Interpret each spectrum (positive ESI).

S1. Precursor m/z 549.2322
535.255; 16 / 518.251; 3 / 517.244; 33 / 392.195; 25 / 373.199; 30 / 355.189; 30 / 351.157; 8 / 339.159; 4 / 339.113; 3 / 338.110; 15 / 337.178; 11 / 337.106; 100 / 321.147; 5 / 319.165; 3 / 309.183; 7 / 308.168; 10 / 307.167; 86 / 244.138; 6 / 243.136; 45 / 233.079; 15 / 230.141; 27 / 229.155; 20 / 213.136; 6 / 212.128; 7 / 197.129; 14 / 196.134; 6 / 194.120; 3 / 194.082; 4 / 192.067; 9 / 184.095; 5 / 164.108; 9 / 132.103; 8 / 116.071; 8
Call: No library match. No formula scored well. Precursor loses C6H8O6 to 373.199. By mass alone: 116.071 C5H10NO2+. Elutes at 87 s.

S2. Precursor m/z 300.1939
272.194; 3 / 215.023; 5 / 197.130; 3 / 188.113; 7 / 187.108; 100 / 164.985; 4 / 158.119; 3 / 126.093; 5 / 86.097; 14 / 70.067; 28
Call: Likely formula C14H25N3O4 ([M+H]+, ion C14H26N3O4+). Estimated probability 0.96. Elutes at 104 s.
Structure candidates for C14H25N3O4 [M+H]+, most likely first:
Ile-Pro-Ala, CCC(C)C(N)C(=O)N1CCCC1C(=O)NC(C)C(=O)O: 16%
Leu-Pro-Ala, CC(C)CC(N)C(=O)N1CCCC1C(=O)NC(C)C(=O)O: 11%
none of these: 73%
Peak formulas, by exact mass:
70.067: C4H8N+
86.097: C5H12N+
126.093: C7H12NO+
187.108: C8H15N2O3+

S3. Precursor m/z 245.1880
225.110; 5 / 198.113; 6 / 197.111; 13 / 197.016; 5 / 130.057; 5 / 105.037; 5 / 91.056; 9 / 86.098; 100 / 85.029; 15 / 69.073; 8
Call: [M+H]+ of C12H24N2O3; a weak lead is H-Ile-Leu-OH, CCC(C)C(N)C(=O)NC(CC(C)C)C(=O)O or something close to it. A better scan would help confirm this. Estimated probability 0.66. Elutes at 111 s.
Structure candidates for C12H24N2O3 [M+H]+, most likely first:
Leucylleucine, CC(C)CC(N)C(=O)NC(CC(C)C)C(=O)O: 30%
H-Leu-Ile-OH, CCC(C)C(NC(=O)C(N)CC(C)C)C(=O)O: 4%
H-Ile-Leu-OH, CCC(C)C(N)C(=O)NC(CC(C)C)C(=O)O: 3%
Isoleucylisoleucine, CCC(C)C(N)C(=O)NC(C(=O)O)C(C)CC: 3%
none of these: 60%
Peak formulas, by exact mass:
85.029: C4H5O2+
86.098: C5H12N+

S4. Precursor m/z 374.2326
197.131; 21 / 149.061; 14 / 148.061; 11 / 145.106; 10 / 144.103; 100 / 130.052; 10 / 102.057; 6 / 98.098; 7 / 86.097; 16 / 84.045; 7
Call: Ion formula probably C17H32N3O6+. Estimated probability 0.73. Elutes at 134 s.
Peak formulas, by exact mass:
84.045: C4H6NO+
86.097: C5H12N+
98.098: C6H12N+
102.057: C4H8NO2+
130.052: C5H8NO3+
144.103: C7H14NO2+
148.061: C5H10NO4+
149.061: C9H9O2+

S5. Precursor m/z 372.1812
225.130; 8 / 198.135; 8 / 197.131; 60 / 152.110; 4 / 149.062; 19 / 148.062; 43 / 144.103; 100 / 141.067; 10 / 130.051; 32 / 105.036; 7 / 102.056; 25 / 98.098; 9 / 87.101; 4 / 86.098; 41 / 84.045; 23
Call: Likely formula C16H25N3O7 ([M+H]+, ion C16H26N3O7+). Estimated probability 0.82. Elutes at 136 s.
Structure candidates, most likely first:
Glu-Leu-Glu, CC(C)CC(NC(=O)C(N)CCC(=O)O)C(=O)NC(CCC(=O)O)C(=O)O as [M+H-H2O]+: 7%
CC(C)CC(NC(=O)C1CCC(=O)N1)C(=O)NC(CCC(=O)O)C(=O)O as [M+H]+ (in silico): 7%
none of these: 86%
Peak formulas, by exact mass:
84.045: C4H6NO+
86.098: C5H12N+
98.098: C6H12N+
102.056: C4H8NO2+
130.051: C5H8NO3+
141.067: C6H9N2O2+
144.103: C7H14NO2+
148.062: C5H10NO4+
197.131: C15H17+

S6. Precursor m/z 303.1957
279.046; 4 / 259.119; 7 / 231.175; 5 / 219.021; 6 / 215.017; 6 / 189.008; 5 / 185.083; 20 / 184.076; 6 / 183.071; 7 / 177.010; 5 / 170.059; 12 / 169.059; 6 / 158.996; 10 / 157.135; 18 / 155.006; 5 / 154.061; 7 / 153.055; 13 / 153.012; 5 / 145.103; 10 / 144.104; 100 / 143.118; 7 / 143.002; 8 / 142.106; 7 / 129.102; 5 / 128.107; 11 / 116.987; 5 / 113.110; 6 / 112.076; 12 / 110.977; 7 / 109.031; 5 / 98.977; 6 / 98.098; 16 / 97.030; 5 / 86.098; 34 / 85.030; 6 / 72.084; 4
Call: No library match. No formula scored well. Precursor loses C6H10O4 to 157.135. By mass alone: 157.135 C8H17N2O+, 98.098 C6H12N+, 86.098 C5H12N+, 85.030 C4H5O2+. Elutes at 149 s.

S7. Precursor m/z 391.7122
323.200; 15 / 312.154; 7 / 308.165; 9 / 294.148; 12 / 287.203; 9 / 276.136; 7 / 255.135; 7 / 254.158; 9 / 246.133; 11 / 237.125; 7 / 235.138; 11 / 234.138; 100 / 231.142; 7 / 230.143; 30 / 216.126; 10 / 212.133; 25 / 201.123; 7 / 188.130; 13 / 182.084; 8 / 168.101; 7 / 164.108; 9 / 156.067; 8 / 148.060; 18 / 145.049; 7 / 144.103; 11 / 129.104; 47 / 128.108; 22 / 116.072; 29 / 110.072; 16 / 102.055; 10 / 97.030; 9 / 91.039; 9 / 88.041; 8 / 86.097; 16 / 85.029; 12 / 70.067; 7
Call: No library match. No formula scored well. By mass alone: 116.072 C5H10NO2+, 102.055 C4H8NO2+, 88.041 C3H6NO2+, 86.097 C5H12N+, 85.029 C4H5O2+. Commonly read as 86.097 (leucine or isoleucine immonium), though other structures fit. Elutes at 152 s.

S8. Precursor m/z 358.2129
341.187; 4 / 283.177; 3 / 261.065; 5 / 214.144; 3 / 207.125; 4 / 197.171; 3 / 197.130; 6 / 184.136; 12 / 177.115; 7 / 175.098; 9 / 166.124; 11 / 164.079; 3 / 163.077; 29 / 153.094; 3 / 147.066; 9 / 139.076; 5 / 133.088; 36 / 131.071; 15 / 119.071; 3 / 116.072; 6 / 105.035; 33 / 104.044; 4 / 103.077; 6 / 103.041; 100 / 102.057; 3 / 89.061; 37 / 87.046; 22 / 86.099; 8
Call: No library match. No formula scored well. By mass alone: 116.072 C5H10NO2+, 103.077 C5H11O2+, 89.061 C4H9O2+, 87.046 C4H7O2+. Commonly read as 89.061 (polyethylene glycol unit), though other structures fit. Elutes at 158 s.

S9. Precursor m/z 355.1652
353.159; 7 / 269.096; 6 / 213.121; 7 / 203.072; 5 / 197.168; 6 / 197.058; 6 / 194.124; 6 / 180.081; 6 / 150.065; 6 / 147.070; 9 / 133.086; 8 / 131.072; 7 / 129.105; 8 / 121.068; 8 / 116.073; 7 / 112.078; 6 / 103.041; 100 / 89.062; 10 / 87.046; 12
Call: Ion formula probably C18H24N2NaO4+. Another ion of the same compound would help confirm this. Estimated probability 0.50. Elutes at 161 s.
Peak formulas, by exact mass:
87.046: C4H7O2+
103.041: C4H7O3+
180.081: C13H10N+
203.072: C12H11O3+

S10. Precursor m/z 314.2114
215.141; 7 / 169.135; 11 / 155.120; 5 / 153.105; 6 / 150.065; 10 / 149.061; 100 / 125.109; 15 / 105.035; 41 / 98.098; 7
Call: Ion formula probably C15H28N3O4+. The call may need more than this one scan. Estimated probability 0.54. Elutes at 165 s.
Structure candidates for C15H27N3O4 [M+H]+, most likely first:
Val-Val-Pro, CC(C)C(N)C(=O)NC(C(=O)N1CCCC1C(=O)O)C(C)C: 13%
none of these: 87%
Peak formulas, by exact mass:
98.098: C6H12N+
105.035: C7H5O+
125.109: C7H13N2+
149.061: C9H9O2+
169.135: C9H17N2O+
215.141: C10H19N2O3+ (loss of C5H9NO)

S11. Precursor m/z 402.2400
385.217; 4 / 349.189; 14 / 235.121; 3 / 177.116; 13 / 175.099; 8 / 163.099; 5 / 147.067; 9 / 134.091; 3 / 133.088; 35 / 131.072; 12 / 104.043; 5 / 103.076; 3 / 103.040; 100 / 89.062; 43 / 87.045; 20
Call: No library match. No formula scored well. By mass alone: 89.062 C4H9O2+, 87.045 C4H7O2+. Commonly read as 89.062 (polyethylene glycol unit), though other structures fit. Elutes at 171 s.

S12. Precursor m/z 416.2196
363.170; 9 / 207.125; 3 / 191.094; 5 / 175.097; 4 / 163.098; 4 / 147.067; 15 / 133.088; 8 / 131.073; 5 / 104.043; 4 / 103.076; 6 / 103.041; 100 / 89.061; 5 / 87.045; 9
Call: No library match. Tentative formulas, best first: C20H35NO6P+ 0.29; C22H30N3O5+ 0.15. By mass alone: 89.061 C4H9O2+, 87.045 C4H7O2+. Elutes at 173 s.

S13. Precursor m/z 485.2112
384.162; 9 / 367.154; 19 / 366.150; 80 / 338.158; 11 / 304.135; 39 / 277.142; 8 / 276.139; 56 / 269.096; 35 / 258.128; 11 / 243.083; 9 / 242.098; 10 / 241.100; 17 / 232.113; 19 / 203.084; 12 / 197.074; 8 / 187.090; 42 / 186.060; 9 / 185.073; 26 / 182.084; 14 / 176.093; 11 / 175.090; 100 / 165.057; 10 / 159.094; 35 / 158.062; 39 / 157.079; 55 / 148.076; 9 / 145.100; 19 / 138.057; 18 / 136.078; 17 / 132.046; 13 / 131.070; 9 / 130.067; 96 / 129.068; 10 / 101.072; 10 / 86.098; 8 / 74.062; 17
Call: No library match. No formula scored well. By mass alone: 101.072 C4H9N2O+, 86.098 C5H12N+. Elutes at 174 s.

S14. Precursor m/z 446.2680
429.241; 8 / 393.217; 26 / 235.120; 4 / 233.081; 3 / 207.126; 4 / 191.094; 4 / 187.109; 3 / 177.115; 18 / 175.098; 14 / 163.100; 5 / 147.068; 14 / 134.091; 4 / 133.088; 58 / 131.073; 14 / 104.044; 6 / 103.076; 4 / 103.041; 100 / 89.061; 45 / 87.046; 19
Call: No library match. Tentative formulas, best first: C21H40N3O5S+ 0.26; C24H36N3O5+ 0.08. By mass alone: 89.061 C4H9O2+, 87.046 C4H7O2+. Commonly read as 89.061 (polyethylene glycol unit), though other structures fit. Elutes at 180 s.

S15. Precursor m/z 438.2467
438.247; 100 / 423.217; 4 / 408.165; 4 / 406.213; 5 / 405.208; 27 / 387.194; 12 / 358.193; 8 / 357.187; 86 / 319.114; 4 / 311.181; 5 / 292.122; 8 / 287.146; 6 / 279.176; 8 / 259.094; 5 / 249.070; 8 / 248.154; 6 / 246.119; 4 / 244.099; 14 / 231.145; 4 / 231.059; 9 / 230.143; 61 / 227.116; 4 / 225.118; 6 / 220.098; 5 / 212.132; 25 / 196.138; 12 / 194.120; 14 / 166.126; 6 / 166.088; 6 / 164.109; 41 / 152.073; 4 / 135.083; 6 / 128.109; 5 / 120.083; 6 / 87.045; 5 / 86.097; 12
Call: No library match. No formula scored well. By mass alone: 128.109 C7H14NO+, 87.045 C4H7O2+, 86.097 C5H12N+. Elutes at 180 s.

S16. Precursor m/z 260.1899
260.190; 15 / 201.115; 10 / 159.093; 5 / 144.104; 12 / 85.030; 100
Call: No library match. No formula scored well. By mass alone: 144.104 C7H14NO2+, 85.030 C4H5O2+. Elutes at 188 s.

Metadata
Species: Homo sapiens
Instrument: maXis
Preparation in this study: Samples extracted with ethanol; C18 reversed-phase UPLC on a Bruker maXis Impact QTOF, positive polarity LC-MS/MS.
Clinical group: healthy late preterm infant
Method: C18 RP-UPLC maXis Impact positive mode
Material: feces
Keywords: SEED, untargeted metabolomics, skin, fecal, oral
